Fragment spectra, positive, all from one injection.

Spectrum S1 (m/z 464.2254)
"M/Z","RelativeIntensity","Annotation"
"119.0849","37","C9H11+"
"126.0212","29",""
"129.0536","23","C6H9O3+"
"135.0791","28","C9H11O+"
"208.1689","23","C13H22NO+"
"226.1797","99","C13H24NO2+"
"270.2040","93","C15H28NO3+"
"271.1182","29","C16H17NO3+•"
"404.9367","100",""
"406.9432","28",""
Assignment: Best ion formula, uncertain: C24H34NO8+. This scan alone may not settle the call. Estimated probability 0.71. RT 8.3 min.

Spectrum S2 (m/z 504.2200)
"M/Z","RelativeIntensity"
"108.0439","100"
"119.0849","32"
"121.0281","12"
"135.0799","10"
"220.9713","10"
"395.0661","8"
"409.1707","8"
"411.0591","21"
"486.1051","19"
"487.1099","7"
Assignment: By mass alone: 135.0799 C9H11O+, 119.0849 C9H11+, 108.0439 C6H6NO+. Formula: undetermined. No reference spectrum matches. RT 8.4 min.

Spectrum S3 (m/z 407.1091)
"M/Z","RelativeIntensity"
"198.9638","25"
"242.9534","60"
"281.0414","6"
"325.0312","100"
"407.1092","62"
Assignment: Candidate ion formulas, none certain: C17H20N4O6P+ (100% of fragment height); C15H23N2O9S+ (96% of fragment height). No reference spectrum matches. RT 8.4 min.

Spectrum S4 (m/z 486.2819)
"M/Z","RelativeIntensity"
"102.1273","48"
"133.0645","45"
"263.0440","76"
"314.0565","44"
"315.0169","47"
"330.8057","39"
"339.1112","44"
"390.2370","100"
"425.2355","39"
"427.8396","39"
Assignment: Best ion formula, uncertain: C28H40NO6+. RT 8.5 min.

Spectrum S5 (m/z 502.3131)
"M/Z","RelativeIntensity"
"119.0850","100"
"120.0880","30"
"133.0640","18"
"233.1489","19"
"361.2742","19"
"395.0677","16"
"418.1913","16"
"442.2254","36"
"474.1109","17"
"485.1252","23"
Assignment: By mass alone: 119.0850 C9H11+. Formula: undetermined. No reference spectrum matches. RT 8.6 min.

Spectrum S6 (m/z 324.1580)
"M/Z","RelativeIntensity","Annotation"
"107.0487","48","C7H7O+"
"119.0487","12","C8H7O+"
"121.0276","8","C7H5O2+"
"213.0533","8","C13H9O3+"
"213.0899","100","C14H13O2+"
"214.0561","8",""
"221.1496","8",""
"297.0083","13",""
"313.0045","9",""
"324.1613","20","C20H22NO3+ (precursor)"
Assignment: C20H22NO3+; most likely C20H18O3 as [M+NH4]+. No structure assigned. Estimated probability 0.85. RT 8.7 min.

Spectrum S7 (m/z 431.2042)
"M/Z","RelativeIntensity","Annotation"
"98.9838","11",""
"115.0538","3",""
"117.0694","51","C9H9+"
"119.0850","100","C9H11+"
"120.0883","3",""
"133.0642","7","C9H9O+"
"135.0798","37","C9H11O+"
"158.9633","4",""
"233.1498","16",""
"413.0750","3",""
Assignment: Best ion formula, uncertain: C24H31O7+. Estimated probability 0.63. RT 8.8 min.

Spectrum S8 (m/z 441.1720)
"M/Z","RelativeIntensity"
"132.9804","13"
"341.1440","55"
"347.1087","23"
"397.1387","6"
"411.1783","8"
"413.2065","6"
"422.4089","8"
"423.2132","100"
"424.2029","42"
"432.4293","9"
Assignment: Best ion formula, uncertain: C21H29O10+. This scan alone may not settle the call. Some main peaks are unassigned, so the spectrum may be mixed. RT 8.8 min.

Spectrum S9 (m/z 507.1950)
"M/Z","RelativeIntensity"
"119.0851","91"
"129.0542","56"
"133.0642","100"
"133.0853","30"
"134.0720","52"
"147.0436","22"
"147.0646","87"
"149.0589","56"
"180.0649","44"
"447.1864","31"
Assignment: By mass alone: 147.0646 C6H11O4+, 133.0853 C6H13O3+, 129.0542 C6H9O3+, 119.0851 C9H11+. Often a marker: 133.0853 (polyethylene glycol unit); isomers are possible. Formula: undetermined. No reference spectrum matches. RT 8.9 min.

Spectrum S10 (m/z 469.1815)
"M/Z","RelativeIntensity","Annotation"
"107.0486","4","C7H7O+"
"121.0279","3","C7H5O2+"
"133.0642","37","C9H9O+"
"301.1030","6","C15H18NaO5+"
"319.1136","27","C15H20NaO6+"
"385.1639","4","C22H25O6+ (loss of C2H5NaO2)"
"423.1766","8","C23H28NaO6+ (loss of CH2O2)"
"451.1711","17","C24H28NaO7+ (loss of H2O)"
"452.1780","10","C24H29NaO7+•"
"469.1815","100","C24H30NaO8+ (precursor)"
Assignment: Best ion formula, uncertain: C24H30NaO8+. This scan alone may not settle the call. Estimated probability 0.70. RT 9.0 min.

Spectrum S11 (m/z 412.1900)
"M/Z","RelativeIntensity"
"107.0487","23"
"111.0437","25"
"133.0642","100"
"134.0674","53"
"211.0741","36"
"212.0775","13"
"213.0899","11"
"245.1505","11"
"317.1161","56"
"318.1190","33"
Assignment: By mass alone: 111.0437 C6H7O2+, 107.0487 C7H7O+. Formula: undetermined. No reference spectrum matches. RT 9.1 min.

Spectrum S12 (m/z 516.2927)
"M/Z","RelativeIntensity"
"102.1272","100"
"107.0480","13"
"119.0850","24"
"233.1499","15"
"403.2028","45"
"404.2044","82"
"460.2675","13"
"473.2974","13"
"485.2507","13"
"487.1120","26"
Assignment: Mass differences fit CH5N to 485.2507. By mass alone: 119.0850 C9H11+, 102.1272 C6H16N+. Formula: undetermined. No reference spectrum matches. RT 9.1 min.

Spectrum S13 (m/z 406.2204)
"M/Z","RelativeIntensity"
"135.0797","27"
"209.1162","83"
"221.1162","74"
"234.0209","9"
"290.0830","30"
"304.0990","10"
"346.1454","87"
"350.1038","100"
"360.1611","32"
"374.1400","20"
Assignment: Composition C22H32NO6+; not identified further. RT 9.2 min.

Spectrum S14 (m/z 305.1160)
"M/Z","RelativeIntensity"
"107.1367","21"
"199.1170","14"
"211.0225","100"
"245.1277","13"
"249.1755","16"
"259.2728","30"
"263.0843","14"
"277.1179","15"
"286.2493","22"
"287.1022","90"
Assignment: Best ion formula, uncertain: C20H17O3+. This scan alone may not settle the call. Some main peaks are unassigned, so the spectrum may be mixed. RT 9.3 min.

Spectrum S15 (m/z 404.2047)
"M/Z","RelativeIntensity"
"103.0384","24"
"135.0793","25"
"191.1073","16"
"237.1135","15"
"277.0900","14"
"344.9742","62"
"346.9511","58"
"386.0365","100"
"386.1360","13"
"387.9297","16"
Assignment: Best ion formula, uncertain: C22H30NO6+. This scan alone may not settle the call. RT 9.4 min.

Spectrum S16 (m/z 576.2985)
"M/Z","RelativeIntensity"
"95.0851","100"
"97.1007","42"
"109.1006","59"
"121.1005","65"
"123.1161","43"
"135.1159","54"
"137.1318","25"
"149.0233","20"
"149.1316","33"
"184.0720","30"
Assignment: Candidate ion formulas, none certain: C27H46NO12+ (94% of fragment height). Top candidate: [M+NH4]+ of C27H42O12. If C27H46NO12+: main product ions: 149.1316 C11H17+, 149.0233 C8H5O3+, 137.1318 C10H17+, 135.1159 C10H15+, 123.1161 C9H15+, 121.1005 C9H13+, 109.1006 C8H13+, 97.1007 C7H13+, 95.0851 C7H11+. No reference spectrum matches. RT 9.5 min.

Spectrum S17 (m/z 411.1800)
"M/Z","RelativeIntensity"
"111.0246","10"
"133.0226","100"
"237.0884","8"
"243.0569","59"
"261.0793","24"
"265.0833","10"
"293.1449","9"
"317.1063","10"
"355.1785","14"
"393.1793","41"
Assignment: Best ion formula, uncertain: C24H27O6+. This scan alone may not settle the call. Some main peaks are unassigned, so the spectrum may be mixed. RT 9.6 min.

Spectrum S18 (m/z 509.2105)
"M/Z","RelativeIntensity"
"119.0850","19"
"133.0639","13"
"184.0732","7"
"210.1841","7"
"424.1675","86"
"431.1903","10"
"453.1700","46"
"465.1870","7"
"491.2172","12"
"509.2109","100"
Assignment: By mass alone: 119.0850 C9H11+. Formula: undetermined. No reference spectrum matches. RT 9.7 min.

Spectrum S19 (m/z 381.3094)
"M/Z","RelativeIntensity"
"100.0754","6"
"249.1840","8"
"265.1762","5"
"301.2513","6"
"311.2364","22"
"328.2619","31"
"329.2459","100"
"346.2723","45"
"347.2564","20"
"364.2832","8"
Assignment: Mass differences fit H2O + NH3 to 346.2723. Candidate ion formulas, none certain: C22H41N2O3+ (64% of fragment height). Top candidate: [M+H]+ of C22H40N2O3. If C22H41N2O3+: fragments: 364.2832 C22H38NO3+, 346.2723 C22H36NO2+, 328.2619 C22H34NO+, 301.2513 C21H33O+, 249.1840 C16H25O2+, 100.0754 C5H10NO+. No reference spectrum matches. RT 9.7 min.

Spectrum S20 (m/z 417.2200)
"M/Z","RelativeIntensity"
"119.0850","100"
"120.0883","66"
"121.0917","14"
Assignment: By mass alone: 119.0850 C9H11+. Candidate ion formulas, none certain: C19H33N2O8+ (66% of fragment height). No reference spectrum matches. RT 9.9 min.

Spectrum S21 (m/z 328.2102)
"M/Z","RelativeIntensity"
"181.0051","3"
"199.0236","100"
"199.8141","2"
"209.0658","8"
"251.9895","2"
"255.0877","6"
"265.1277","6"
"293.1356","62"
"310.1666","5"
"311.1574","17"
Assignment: Composition C17H30NO5+; not identified further. This scan alone may not settle the call. Some main peaks are unassigned, so the spectrum may be mixed. RT 10.0 min.

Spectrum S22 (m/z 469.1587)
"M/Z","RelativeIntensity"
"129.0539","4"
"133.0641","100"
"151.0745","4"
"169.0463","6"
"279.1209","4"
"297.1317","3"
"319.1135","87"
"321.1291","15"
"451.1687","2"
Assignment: Candidate ion formulas, none certain: C27H26NaO6+ (89% of fragment height). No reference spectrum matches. RT 10.1 min.

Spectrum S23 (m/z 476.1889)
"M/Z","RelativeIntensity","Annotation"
"91.0538","4","C7H7+"
"105.0693","6","C8H9+"
"106.0771","7",""
"118.0770","12","C9H10+•"
"119.0849","100","C9H11+"
"120.0927","2",""
"133.0640","13","C9H9O+"
"134.0718","31","C9H10O+•"
"135.0795","3",""
"180.0644","6","C9H10NO3+"
Assignment: Best ion formula, uncertain: C24H30NO9+. This scan alone may not settle the call. Estimated probability 0.75. RT 10.3 min.

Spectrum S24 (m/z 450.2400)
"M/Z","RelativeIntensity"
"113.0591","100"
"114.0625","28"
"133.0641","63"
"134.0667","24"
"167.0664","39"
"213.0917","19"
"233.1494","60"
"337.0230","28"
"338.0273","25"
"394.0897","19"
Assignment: By mass alone: 113.0591 C6H9O2+. Formula: undetermined. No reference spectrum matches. RT 10.3 min.

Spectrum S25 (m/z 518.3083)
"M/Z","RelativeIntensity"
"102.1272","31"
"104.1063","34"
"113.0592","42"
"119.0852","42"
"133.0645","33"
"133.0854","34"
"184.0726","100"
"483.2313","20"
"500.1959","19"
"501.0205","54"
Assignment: By mass alone: 133.0854 C6H13O3+, 119.0852 C9H11+, 113.0592 C6H9O2+, 104.1063 C5H14NO+, 102.1272 C6H16N+. Often a marker: 133.0854 (polyethylene glycol unit), 104.1063 (choline); isomers are possible. Formula: undetermined. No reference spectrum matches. RT 10.3 min.

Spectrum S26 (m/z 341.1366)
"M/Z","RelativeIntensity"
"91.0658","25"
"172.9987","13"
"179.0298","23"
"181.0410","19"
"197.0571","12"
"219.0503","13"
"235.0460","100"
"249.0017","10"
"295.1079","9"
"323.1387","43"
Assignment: Composition C20H21O5+; not identified further. This scan alone may not settle the call. Some main peaks are unassigned, so the spectrum may be mixed. RT 10.3 min.

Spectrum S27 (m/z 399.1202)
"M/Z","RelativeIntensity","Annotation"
"119.0850","12","C9H11+"
"121.0279","2",""
"133.0641","5","C9H9O+"
"195.1007","3",""
"213.0537","100","C13H9O3+"
"285.1388","5",""
"399.1209","30","C25H19O5+ (precursor)"
Assignment: Best ion formula, uncertain: C25H19O5+. Estimated probability 0.66. RT 10.4 min.
Possible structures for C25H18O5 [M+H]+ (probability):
24% bis[4-(4-hydroxyphenoxy)phenyl]methanone, O=C(c1ccc(Oc2ccc(O)cc2)cc1)c1ccc(Oc2ccc(O)cc2)cc1
9% bis[4-hydroxy-2-(4-hydroxyphenyl)phenyl]methanone, O=C(c1ccc(O)cc1-c1ccc(O)cc1)c1ccc(O)cc1-c1ccc(O)cc1
7% bis[4-(3-hydroxyphenoxy)phenyl]methanone, O=C(c1ccc(Oc2cccc(O)c2)cc1)c1ccc(Oc2cccc(O)c2)cc1
5% bis[4-(2-hydroxyphenoxy)phenyl]methanone, O=C(c1ccc(Oc2ccccc2O)cc1)c1ccc(Oc2ccccc2O)cc1
4% bis[3-hydroxy-2-(4-hydroxyphenyl)phenyl]methanone, O=C(c1cccc(O)c1-c1ccc(O)cc1)c1cccc(O)c1-c1ccc(O)cc1
51% something else

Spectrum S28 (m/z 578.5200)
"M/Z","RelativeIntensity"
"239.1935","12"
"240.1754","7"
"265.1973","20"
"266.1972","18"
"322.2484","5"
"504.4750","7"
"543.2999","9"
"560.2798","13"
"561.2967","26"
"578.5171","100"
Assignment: Best ion formula, uncertain: C37H69O4+. What was isolated is the M+1 isotope of that ion. RT 10.5 min.

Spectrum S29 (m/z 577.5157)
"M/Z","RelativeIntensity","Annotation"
"95.0851","100","C7H11+"
"97.1007","49","C7H13+"
"109.1005","65","C8H13+"
"111.1164","17","C8H15+"
"121.1002","40","C9H13+"
"123.1160","35","C9H15+"
"135.1161","25","C10H15+"
"149.0226","39",""
"193.0486","57",""
"577.5164","68","C37H69O4+ (precursor)"
Assignment: C37H69O4+; most likely C37H70O5 as [M+H-H2O]+. No structure assigned. Estimated probability 0.90. RT 10.5 min.

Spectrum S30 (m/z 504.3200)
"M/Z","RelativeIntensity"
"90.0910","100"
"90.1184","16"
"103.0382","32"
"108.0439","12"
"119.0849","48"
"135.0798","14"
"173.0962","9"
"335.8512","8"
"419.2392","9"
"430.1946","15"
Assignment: By mass alone: 135.0798 C9H11O+, 119.0849 C9H11+, 108.0439 C6H6NO+, 103.0382 C4H7O3+, 90.0910 C4H12NO+. Formula: undetermined. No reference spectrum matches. RT 10.6 min.

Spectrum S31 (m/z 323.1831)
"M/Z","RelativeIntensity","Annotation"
"149.0590","7","C9H9O2+"
"161.0804","15","C7H13O4+"
"163.1107","65","C11H15O+"
"210.2559","6",""
"226.8699","6",""
"254.9001","7",""
"262.8062","6",""
"267.1216","18","C14H19O5+ (loss of C4H8)"
"285.0515","6",""
"323.1835","100","C18H27O5+ (precursor)"
Assignment: Best ion formula, uncertain: C18H27O5+. Estimated probability 0.81. RT 10.7 min.

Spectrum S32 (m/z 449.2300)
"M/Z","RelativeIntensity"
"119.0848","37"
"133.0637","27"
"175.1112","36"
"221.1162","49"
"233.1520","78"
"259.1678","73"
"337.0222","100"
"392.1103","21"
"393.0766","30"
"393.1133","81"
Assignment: By mass alone: 119.0848 C9H11+. Formula: undetermined. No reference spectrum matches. RT 10.9 min.

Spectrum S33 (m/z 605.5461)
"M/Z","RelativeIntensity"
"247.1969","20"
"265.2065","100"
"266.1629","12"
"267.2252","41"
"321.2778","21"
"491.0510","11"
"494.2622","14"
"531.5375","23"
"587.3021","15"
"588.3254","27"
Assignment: Composition C39H73O4+; not identified further. This scan alone may not settle the call. RT 10.9 min.

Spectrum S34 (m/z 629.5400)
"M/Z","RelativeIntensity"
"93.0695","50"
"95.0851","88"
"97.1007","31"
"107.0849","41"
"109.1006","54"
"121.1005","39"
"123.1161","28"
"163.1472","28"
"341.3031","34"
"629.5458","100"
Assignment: By mass alone: 163.1472 C12H19+, 123.1161 C9H15+, 121.1005 C9H13+, 109.1006 C8H13+, 107.0849 C8H11+, 97.1007 C7H13+, 95.0851 C7H11+, 93.0695 C7H9+. Candidate ion formulas, none certain: C36H73N2O6+ (95% of fragment height). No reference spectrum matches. RT 11.0 min.

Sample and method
Species: Homo sapiens
MS platform: LTQ Orbitrap Velos
Study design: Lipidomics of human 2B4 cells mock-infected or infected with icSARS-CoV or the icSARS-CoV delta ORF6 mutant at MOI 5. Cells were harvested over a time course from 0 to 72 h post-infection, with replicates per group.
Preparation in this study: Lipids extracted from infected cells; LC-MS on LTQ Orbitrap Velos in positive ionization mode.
Dose: MOI 5
Treatment: icSARS-CoV infection
Material: cells
Time: 48 h post-infection
Strain: 2B4
Method: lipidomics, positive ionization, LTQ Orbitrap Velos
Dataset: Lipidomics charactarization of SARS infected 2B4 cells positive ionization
